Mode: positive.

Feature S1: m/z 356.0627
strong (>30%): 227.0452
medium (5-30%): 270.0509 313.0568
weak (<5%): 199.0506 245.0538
Precursor loses HNCO to 313.0568. Formula: undetermined. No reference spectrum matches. Eluted at 125 s.

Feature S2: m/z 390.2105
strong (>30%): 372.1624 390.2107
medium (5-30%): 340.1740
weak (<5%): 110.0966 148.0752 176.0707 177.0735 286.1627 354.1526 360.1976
Small ions: 110.0966 C7H12N+. Formula: undetermined. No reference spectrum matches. Eluted at 130 s.

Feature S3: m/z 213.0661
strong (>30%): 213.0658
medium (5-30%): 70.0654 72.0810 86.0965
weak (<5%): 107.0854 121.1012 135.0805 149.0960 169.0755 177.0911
Precursor loses CO2 to 169.0755. The ion is C12H9N2O2+. This scan alone may not settle the call. Eluted at 131 s.

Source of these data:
Source given for the study: environmental samples
Instrument: Q Exactive
Preparation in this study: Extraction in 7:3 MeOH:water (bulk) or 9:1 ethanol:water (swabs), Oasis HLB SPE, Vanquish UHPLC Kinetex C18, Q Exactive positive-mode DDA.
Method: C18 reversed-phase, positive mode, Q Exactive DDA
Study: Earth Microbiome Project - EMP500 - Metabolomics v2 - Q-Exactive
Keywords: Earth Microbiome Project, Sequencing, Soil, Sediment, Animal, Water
